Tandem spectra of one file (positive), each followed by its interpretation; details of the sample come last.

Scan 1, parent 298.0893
≤ 10 %: 110.0713 130.0864 [C6H12NO2+] 132.0806 [C9H10N+] 163.0864 198.0762 [C9H12NO4+] 234.1123 280.1660. 10–40 %: 55.0547 [C4H7+] 70.0653 [C4H8N+] 84.0810 [C5H10N+] 101.0598 [C5H9O2+] 120.0811 [C8H10N+] 208.0573 [C8H11NNaO4+] 226.0689 [C8H13NNaO5+] 253.1553 262.1069 280.1179. > 40 %: 298.0896 [C11H17NNaO7+ (precursor)].
Result: Likely formula C11H17NO7 ([M+Na]+, ion C11H17NNaO7+). This scan alone may not settle the call. (p = 0.92). Observed at 0.5 min.
Structure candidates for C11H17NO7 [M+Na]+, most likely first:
- CC(O)=NC1C2OCC(O2)C(O)C1OC(C)C(=O)O (0.43)
- CC(=O)NC1C2COC(O2)C(O)C1OC(C)C(=O)O (0.04)
- not listed (0.53)

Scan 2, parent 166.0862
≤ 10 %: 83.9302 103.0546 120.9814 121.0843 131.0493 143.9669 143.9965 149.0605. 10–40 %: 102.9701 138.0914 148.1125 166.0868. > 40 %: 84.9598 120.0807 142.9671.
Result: Likely Phenylalanine, NC(Cc1ccccc1)C(=O)O (C9H11NO2, [M+H]+). Observed at 0.7 min.

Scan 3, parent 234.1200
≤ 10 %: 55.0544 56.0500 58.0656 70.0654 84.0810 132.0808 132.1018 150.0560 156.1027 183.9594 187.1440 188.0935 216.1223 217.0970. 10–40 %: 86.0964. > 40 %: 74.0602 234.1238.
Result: Low-mass fragments fit 132.1018 C6H14NO2+, 86.0964 C5H12N+, 84.0810 C5H10N+, 74.0602 C3H8NO+, 70.0654 C4H8N+, 58.0656 C3H8N+, 56.0500 C3H6N+, 55.0544 C4H7+. Possible markers: 86.0964 (leucine or isoleucine immonium). Formula: undetermined. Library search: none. Observed at 0.6 min.

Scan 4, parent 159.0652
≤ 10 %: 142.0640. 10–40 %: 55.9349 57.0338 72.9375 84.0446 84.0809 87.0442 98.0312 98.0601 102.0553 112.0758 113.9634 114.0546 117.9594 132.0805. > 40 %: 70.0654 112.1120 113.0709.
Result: Low-mass fragments fit 114.0546 C5H8NO2+, 113.0709 C5H9N2O+, 102.0553 C4H8NO2+, 98.0601 C5H8NO+, 87.0442 C4H7O2+, 84.0446 C4H6NO+, 57.0338 C3H5O+. Possible markers: 84.0446 (glutamate or glutamine fragment). Formula: undetermined. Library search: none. Observed at 0.5 min.

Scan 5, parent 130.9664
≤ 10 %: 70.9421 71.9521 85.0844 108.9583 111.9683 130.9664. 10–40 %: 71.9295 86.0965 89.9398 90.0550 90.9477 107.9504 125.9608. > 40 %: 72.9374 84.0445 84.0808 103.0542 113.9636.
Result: Probably not a sample metabolite as such: iron adduct ion, FeC2H5NO2+. (p = 0.97). Observed at 0.6 min.

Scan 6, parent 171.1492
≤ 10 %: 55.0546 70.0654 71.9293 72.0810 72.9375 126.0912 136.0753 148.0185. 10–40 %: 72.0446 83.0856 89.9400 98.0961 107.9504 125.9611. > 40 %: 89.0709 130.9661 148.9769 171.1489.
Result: Ion formula probably C9H19N2O+. Much of the strong signal is not assigned to this ion. Observed at 0.7 min.

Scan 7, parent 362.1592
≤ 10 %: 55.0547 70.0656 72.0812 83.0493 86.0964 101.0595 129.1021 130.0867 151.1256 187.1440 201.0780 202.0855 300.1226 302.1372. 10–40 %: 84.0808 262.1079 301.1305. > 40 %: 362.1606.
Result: Precursor loses C2H4O2 to 302.1372. Candidate ion formulas, none certain: C19H24NO6+ (80% of fragment height). Under C19H24NO6+: fragments: 300.1226 C17H18NO4+, 262.1079 C14H16NO4+, 202.0855 C12H12NO2+, 101.0595 C5H9O2+, 83.0493 C5H7O+, 55.0547 C4H7+. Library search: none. Observed at 0.5 min.

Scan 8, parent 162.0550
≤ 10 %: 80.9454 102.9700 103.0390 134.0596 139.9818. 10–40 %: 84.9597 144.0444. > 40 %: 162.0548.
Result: Composition C9H8NO2+; not identified further. Observed at 0.7 min.

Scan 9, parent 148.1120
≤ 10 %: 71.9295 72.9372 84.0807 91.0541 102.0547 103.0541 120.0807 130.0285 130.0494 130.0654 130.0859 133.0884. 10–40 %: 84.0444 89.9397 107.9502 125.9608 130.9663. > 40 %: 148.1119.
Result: Ion formula probably C10H14N+. This ion alone may not settle the call. Observed at 0.7 min.

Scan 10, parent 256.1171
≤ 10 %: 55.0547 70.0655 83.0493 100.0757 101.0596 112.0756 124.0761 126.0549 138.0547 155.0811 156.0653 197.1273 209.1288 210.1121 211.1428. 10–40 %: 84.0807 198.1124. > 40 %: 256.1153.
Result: Precursor loses CH2O2 to 210.1121, C5H8O4 to 124.0761. Candidate ion formulas, none certain: C12H18NO5+ (72% of fragment height). Top candidate: [M+H]+ of C12H17NO5. Under C12H18NO5+: fragment formulas: 210.1121 C11H16NO3+, 198.1124 C10H16NO3+, 156.0653 C7H10NO3+, 138.0547 C7H8NO2+, 126.0549 C6H8NO2+, 124.0761 C7H10NO+, 112.0756 C6H10NO+, 101.0596 C5H9O2+, 100.0757 C5H10NO+, 84.0807 C5H10N+, 83.0493 C5H7O+, 70.0655 C4H8N+, 55.0547 C4H7+. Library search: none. Observed at 0.5 min.

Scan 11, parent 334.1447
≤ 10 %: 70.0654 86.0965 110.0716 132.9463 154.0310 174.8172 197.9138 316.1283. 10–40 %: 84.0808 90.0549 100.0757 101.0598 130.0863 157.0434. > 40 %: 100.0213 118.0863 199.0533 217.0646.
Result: Low-mass fragments fit 130.0863 C6H12NO2+, 118.0863 C5H12NO2+, 101.0598 C5H9O2+, 100.0757 C5H10NO+, 90.0549 C3H8NO2+, 86.0965 C5H12N+, 84.0808 C5H10N+, 70.0654 C4H8N+. Possible markers: 84.0808 (lysine or pipecolate immonium). Formula: undetermined. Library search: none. Observed at 0.5 min.

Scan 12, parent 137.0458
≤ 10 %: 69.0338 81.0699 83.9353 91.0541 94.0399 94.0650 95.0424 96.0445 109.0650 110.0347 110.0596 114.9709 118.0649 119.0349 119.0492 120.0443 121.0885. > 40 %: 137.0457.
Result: Composition C5H5N4O+; not identified further. Observed at 0.7 min.

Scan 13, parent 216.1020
≤ 10 %: 70.0654 84.0807 93.0698 122.0685 138.0919 157.0260. 10–40 %: 96.0443 [C5H6NO+] 198.1123 216.1019 [C13H14NO2+ (precursor)]. > 40 %: 121.0646 [C8H9O+].
Result: Likely formula C13H13NO2 ([M+H]+, ion C13H14NO2+). (p = 0.80). Observed at 0.7 min.

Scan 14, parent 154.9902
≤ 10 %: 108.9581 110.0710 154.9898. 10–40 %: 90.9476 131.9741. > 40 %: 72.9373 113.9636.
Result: Reads as inorganic or metal-containing ion. (p = 0.80). Observed at 0.6 min.

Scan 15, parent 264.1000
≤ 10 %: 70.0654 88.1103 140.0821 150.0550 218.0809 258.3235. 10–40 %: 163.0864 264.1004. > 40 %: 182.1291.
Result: Low-mass fragments fit 140.0821 C6H10N3O+. Candidate ion formulas, none certain: C9H18N3O4S+ (74% of fragment height). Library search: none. Observed at 0.6 min.

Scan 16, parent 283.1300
≤ 10 %: 70.0653 [C4H8N+] 72.0810 [C4H10N+] 81.0338 [C5H5O+] 130.0861 [C6H12NO2+] 165.0665 [C8H9N2O2+] 183.0762 [C8H11N2O3+] 239.1021 [C11H15N2O4+] 260.2022 265.1199. 10–40 %: 55.0547 [C4H7+] 84.0807 [C5H10N+] 101.0597 [C5H9O2+] 182.1177 [C10H16NO2+]. > 40 %: 283.1280 [C13H19N2O5+ (precursor)].
Result: Ion formula probably C13H19N2O5+. (p = 0.62). Observed at 0.5 min.

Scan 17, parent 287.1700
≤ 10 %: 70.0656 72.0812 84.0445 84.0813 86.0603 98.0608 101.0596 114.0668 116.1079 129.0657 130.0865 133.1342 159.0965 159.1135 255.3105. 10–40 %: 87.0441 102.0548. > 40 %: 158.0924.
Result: Low-mass fragments fit 158.0924 C6H12N3O2+, 102.0548 C4H8NO2+, 87.0441 C4H7O2+. Formula: undetermined. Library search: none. Observed at 0.6 min.

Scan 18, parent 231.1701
≤ 10 %: 50.9677 55.0549 69.0703 84.9600 96.0441 114.0668 137.0598 186.1493 [C10H20NO2+]. 10–40 %: 85.0286 [C4H5O2+]. > 40 %: 86.0965 [C5H12N+].
Result: Ion formula probably C11H23N2O3+. Likely class: Carboxylic acids and derivatives. (p = 0.69). Observed at 0.7 min.
Structure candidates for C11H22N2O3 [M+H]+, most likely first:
- Leucylvaline, CC(C)CC(N)C(=O)NC(C(=O)O)C(C)C (0.09)
- H-Ile-Val-OH, CCC(C)C(N)C(=O)NC(C(=O)O)C(C)C (0.09)
- not listed (0.82)

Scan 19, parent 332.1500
≤ 10 %: 55.0547 [C4H7+] 70.0654 [C4H8N+] 86.0963 [C5H12N+] 87.0441 [C4H7O2+] 101.0599 [C5H9O2+] 114.0660 129.1017 130.0856 [C6H12NO2+] 136.0618 201.0772 246.1117 [C14H16NO3+] 268.3193 271.1189 318.1951. 10–40 %: 84.0807 [C5H10N+] 232.0968 [C13H14NO3+] 301.1284. > 40 %: 332.1485 [C18H22NO5+ (precursor)].
Result: Composition C18H22NO5+; not identified further. This scan alone may not settle the call. (p = 0.91). Observed at 0.5 min.

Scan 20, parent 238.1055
≤ 10 %: 58.0656 [C3H8N+] 69.0544 84.0808 [C5H10N+] 101.0598 [C5H9O2+] 138.0553 [C7H8NO2+] 150.0544 [C8H8NO2+] 150.9135 192.0656 228.8003. > 40 %: 238.1050 [C10H17NNaO4+ (precursor)].
Result: Ion formula probably C10H17NNaO4+. This ion alone may not settle the call. (p = 0.79). Observed at 0.6 min.

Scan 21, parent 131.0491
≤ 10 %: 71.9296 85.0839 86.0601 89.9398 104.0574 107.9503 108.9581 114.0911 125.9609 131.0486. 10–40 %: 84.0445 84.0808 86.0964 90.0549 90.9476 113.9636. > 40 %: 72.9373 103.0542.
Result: Precursor loses CO to 103.0542. Low-mass fragments fit 103.0542 C8H7+, 84.0808 C5H10N+. Possible markers: 84.0808 (lysine or pipecolate immonium). Formula: undetermined. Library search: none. Observed at 0.5 min.

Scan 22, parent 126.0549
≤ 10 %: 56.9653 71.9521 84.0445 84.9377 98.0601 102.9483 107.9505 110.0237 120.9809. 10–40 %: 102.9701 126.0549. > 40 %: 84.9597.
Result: Composition C6H8NO2+; not identified further. This scan alone may not settle the call. Much of the strong signal is not assigned to this ion. Observed at 0.7 min.

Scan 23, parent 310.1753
≤ 10 %: 264.1224 [C14H18NO4+]. 10–40 %: 101.0599 [C5H9O2+] 116.0709 [C5H10NO2+] 120.0809 [C8H10N+] 126.0545 [C6H8NO2+] 130.0864 [C6H12NO2+] 132.0806 [C9H10N+] 136.0760 [C8H10NO+] 165.0546 [C9H9O3+] 166.0612 [C7H8N3O2+] 166.0863 [C9H12NO2+] 195.1127 [C10H15N2O2+] 264.1710 [C14H22N3O2+] 292.1163. > 40 %: 70.0654 [C4H8N+] 84.0809 [C5H10N+] 213.1232 [C10H17N2O3+] 310.1743 [C15H24N3O4+ (precursor)].
Result: Likely Pro-Pro-Pro, O=C(O)C1CCCN1C(=O)C1CCCN1C(=O)C1CCCN1 or a close isomer (C15H23N3O4, [M+H]+). Likely class: Polypeptides. (p = 0.73). Observed at 0.5 min.
Structure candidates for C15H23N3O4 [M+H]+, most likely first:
- Pro-Pro-Pro, O=C(O)C1CCCN1C(=O)C1CCCN1C(=O)C1CCCN1 (0.73)
- not listed (0.27)

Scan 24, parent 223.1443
≤ 10 %: 56.9653 58.0654 59.0495 [C3H7O+] 70.0652 121.0651 137.1074 162.0899 165.0540 165.1014 177.0538 178.0850 201.0182 205.0970. 10–40 %: 55.0547 [C4H7+] 83.0492 [C5H7O+]. > 40 %: 101.0596 [C5H9O2+] 123.0915 [C7H11N2+] 223.1440 [C12H19N2O2+ (precursor)].
Result: Ion formula probably C12H19N2O2+. (p = 0.84). Observed at 0.5 min.

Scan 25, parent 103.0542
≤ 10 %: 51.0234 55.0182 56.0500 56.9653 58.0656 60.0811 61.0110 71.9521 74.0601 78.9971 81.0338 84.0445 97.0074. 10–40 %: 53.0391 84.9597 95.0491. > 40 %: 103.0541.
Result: Composition C8H7+; not identified further. This scan alone may not settle the call. Observed at 0.6 min.

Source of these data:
Species: Rattus norvegicus
Instrument: Q Exactive
This injection: method: C18 reverse phase, positive mode, Q Exactive; material: cecum; extract: 50% MeOH; setting: site MI
Dataset: CMI - SEED - Cecum Metabolomics
